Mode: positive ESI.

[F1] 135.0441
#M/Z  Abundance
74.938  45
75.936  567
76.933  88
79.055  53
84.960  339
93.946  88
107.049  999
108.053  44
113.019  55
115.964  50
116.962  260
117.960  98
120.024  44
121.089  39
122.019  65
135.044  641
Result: Composition C8H7O2+; not identified further. May be an in-source fragment. tR 15 s.

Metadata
Mass spectrometer: Q Exactive
Run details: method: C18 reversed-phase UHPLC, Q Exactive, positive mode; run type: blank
Title: SEED - Rat Cecum
MassIVE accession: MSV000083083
